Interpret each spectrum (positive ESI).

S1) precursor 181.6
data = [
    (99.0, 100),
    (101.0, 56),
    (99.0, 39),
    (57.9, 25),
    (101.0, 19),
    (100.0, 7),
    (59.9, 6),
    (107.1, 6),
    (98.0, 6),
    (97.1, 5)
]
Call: Likely inorganic or metal-containing ion. RT = 633 s

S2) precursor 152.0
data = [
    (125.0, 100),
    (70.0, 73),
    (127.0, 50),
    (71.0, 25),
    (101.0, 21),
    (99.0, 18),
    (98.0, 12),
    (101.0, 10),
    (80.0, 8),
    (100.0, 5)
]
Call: Likely inorganic or metal-containing ion. RT = 634 s

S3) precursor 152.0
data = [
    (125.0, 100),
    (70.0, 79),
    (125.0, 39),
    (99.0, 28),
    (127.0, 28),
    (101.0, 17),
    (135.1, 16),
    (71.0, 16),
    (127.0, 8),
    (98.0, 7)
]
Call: Likely inorganic or metal-containing ion. RT = 634 s

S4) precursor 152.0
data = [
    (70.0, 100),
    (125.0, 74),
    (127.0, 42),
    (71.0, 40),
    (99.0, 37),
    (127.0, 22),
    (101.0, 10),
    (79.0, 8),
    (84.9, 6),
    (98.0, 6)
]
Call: Likely inorganic or metal-containing ion. RT = 650 s

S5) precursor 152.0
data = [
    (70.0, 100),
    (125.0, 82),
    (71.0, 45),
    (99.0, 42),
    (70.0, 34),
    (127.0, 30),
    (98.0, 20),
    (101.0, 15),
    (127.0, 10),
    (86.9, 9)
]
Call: Likely inorganic or metal-containing ion. A better scan would help confirm this. RT = 667 s

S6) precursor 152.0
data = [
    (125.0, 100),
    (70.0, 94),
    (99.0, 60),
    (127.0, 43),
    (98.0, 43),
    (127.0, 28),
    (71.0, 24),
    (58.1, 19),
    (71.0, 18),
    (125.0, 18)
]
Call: Likely inorganic or metal-containing ion. A better scan would help confirm this. RT = 685 s

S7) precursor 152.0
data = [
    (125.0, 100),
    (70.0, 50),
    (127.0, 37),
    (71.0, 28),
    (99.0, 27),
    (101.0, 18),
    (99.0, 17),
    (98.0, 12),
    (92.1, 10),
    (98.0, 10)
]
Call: Likely inorganic or metal-containing ion. RT = 701 s

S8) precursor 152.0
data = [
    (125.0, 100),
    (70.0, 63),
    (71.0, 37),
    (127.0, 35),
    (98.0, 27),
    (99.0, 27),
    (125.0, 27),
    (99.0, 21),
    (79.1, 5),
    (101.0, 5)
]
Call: Likely inorganic or metal-containing ion. RT = 702 s

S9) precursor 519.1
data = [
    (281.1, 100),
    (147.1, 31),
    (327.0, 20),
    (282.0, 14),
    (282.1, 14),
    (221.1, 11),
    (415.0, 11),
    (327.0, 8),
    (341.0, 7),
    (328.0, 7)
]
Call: Likely siloxane background ion. RT = 713 s

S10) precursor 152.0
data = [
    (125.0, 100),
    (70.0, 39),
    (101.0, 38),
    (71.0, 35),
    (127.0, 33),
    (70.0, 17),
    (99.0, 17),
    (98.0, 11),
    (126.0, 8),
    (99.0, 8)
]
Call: Likely inorganic or metal-containing ion. RT = 718 s

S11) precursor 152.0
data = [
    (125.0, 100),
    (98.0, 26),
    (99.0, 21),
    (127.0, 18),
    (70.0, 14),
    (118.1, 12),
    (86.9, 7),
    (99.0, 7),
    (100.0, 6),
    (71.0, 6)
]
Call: Likely inorganic or metal-containing ion. RT = 735 s

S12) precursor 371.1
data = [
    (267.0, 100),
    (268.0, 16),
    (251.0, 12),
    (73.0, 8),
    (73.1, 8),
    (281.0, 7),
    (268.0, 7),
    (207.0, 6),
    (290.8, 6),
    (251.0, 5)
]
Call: Likely siloxane background ion. A better scan would help confirm this. RT = 757 s

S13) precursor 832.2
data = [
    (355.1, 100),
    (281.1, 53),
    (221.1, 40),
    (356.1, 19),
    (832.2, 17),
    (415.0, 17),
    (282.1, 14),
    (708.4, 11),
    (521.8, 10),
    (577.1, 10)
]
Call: Likely siloxane background ion. A better scan would help confirm this. RT = 769 s

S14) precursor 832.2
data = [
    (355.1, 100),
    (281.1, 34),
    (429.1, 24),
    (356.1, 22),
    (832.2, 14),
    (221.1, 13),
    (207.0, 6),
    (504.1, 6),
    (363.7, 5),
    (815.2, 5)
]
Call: Likely siloxane background ion. A better scan would help confirm this. RT = 802 s

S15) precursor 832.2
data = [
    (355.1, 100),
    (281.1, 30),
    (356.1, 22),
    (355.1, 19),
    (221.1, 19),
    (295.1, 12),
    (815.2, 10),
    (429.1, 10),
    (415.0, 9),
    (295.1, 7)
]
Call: Likely siloxane background ion. A better scan would help confirm this. RT = 803 s

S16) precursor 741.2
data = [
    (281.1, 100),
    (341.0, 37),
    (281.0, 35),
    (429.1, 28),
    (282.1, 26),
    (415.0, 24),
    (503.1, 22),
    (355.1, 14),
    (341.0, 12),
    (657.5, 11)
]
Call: Likely siloxane background ion. A better scan would help confirm this. RT = 822 s

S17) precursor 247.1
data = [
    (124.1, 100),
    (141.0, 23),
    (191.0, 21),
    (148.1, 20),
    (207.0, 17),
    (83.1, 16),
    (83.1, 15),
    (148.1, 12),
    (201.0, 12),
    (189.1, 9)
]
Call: Likely siloxane background ion. A better scan would help confirm this. RT = 823 s

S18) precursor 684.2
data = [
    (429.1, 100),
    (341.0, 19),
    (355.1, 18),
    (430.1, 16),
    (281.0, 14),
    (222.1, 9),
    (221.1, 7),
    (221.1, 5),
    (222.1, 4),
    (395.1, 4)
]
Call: Likely siloxane background ion. RT = 843 s

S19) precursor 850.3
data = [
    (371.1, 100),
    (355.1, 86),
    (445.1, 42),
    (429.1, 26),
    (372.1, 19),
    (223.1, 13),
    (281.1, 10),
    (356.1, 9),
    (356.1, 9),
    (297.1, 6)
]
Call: Likely siloxane background ion. A better scan would help confirm this. RT = 850 s

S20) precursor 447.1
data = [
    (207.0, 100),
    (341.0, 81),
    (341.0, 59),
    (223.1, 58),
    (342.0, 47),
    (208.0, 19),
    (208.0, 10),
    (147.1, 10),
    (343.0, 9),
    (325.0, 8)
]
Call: Likely siloxane background ion. RT = 855 s

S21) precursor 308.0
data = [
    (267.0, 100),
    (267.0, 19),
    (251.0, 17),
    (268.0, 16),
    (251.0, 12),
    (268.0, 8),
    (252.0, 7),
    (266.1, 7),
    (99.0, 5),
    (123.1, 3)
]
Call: Likely siloxane background ion. RT = 855 s

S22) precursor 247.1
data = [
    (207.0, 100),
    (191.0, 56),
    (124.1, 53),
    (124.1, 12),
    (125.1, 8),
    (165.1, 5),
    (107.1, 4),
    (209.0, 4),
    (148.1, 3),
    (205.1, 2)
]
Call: Likely siloxane background ion. RT = 857 s

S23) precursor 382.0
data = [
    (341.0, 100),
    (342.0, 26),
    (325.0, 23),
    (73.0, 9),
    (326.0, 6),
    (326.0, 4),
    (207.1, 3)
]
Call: Likely siloxane background ion. RT = 857 s

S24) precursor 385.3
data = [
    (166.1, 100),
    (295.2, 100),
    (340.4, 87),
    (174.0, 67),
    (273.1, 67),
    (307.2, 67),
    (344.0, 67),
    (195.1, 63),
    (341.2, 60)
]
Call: Ion formula probably C27H33N2+. RT = 871 s

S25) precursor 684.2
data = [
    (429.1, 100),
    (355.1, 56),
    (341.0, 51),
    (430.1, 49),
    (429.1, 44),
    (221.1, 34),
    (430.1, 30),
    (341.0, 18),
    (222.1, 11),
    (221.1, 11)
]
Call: Likely siloxane background ion. RT = 876 s

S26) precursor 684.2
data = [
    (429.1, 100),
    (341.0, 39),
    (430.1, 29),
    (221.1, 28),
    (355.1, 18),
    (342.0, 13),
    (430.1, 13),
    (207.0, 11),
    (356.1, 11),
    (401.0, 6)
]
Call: Likely siloxane background ion. RT = 876 s

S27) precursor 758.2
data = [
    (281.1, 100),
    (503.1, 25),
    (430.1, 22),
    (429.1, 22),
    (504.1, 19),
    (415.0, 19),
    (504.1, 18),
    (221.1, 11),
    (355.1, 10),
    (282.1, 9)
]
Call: Likely siloxane background ion. RT = 885 s

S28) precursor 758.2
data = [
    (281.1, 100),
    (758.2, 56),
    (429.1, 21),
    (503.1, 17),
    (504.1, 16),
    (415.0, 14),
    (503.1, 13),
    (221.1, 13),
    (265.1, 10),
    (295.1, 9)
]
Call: Likely siloxane background ion. A better scan would help confirm this. RT = 919 s

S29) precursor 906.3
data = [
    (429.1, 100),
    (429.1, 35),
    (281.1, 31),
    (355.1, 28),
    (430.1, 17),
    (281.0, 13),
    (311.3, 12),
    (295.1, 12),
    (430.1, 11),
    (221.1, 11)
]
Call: Likely siloxane background ion. A better scan would help confirm this. RT = 938 s

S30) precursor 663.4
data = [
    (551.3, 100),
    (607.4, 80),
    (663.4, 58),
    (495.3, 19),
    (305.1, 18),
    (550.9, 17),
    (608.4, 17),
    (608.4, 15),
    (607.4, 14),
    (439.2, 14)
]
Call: Tentatively Tris(2,4-di-tert-butylphenyl)phosphate, CC(C)(C)c1ccc(OP(=O)(Oc2ccc(C(C)(C)C)cc2C(C)(C)C)Oc2ccc(C(C)(C)C)cc2C(C)(C)C)c(C(C)(C)C)c1 (C42H63O4P, [M+H]+). RT = 942 s

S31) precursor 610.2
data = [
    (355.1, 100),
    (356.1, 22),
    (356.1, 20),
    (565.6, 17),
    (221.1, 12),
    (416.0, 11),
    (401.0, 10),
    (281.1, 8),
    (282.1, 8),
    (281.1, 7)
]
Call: Likely siloxane background ion. A better scan would help confirm this. RT = 947 s

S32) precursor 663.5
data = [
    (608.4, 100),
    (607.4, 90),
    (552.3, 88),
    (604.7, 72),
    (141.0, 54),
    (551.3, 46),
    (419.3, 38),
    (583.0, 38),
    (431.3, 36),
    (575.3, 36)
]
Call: Ion formula probably C42H64O4P+. A better scan would help confirm this. RT = 960 s

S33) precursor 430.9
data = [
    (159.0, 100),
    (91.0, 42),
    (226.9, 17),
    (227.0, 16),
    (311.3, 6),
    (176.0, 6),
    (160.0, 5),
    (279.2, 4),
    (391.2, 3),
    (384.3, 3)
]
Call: Probably not a sample metabolite as such: salt cluster ion, C3H6O11S2F3Na4+. RT = 990 s

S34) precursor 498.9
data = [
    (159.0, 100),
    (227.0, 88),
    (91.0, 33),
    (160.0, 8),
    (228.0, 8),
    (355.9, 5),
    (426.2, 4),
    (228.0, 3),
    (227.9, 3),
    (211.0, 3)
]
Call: Likely inorganic or metal-containing ion. RT = 991 s

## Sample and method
Source given for the study: cover crops
Preparation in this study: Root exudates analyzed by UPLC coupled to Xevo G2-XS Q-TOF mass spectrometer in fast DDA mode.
Sample: material: root exudate
Title: CoverCrop RootExudates LCMS/MS DDA
Accession: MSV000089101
